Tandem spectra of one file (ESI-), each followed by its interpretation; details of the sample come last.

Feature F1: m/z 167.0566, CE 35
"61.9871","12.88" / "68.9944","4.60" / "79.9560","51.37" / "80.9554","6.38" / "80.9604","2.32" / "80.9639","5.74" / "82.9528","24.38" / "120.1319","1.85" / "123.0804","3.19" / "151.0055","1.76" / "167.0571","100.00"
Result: Reads as inorganic or metal-containing ion. The spectrum may be mixed. Retention time: 4.7 min.

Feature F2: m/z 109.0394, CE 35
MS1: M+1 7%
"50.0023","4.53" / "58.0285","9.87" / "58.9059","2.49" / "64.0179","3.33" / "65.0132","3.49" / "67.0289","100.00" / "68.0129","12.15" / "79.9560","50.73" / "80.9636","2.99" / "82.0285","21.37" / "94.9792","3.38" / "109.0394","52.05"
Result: Precursor loses HCN to 82.0285, C2H2O to 67.0289. Retention time: 4.6 min.

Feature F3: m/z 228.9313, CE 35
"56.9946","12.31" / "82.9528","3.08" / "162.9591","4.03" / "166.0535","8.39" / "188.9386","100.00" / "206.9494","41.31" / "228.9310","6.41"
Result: Reads as inorganic or metal-containing ion. Retention time: 4.7 min.

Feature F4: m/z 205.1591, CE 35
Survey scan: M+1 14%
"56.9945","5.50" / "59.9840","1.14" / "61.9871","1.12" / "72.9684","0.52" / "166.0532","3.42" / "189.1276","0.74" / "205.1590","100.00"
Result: Tentative composition C14H21O-. Possibly formed in the source. Retention time: 4.6 min.

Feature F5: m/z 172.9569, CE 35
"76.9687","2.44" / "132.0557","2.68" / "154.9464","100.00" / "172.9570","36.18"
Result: Candidate ion formulas, none certain: C7H3Cl2O-, score 0.38. Precursor loses H2O to 154.9464. Retention time: 4.7 min.

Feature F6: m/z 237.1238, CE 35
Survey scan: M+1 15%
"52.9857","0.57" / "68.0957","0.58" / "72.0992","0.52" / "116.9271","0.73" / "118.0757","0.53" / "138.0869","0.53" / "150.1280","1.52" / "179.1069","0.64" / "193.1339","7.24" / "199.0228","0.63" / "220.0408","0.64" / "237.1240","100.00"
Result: Tentative composition C12H17N2O3-. This scan alone may not settle the call. Retention time: 4.7 min.

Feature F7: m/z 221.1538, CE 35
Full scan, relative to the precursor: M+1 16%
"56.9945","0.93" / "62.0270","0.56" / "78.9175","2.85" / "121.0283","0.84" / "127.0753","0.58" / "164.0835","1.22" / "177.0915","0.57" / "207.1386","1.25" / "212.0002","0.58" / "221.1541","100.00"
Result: Tentative composition C14H21O2-. This scan alone may not settle the call. Retention time: 4.7 min.

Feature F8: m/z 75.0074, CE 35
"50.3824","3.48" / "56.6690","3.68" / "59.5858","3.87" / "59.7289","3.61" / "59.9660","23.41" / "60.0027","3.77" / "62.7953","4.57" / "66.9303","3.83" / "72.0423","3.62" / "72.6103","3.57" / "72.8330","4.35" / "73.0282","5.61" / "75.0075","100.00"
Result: Reads as inorganic or metal-containing ion. This scan alone may not settle the call. Retention time: 4.6 min.

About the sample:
MS platform: Q Exactive
Method: HILIC negative mode DDA
Run type: blank
Study: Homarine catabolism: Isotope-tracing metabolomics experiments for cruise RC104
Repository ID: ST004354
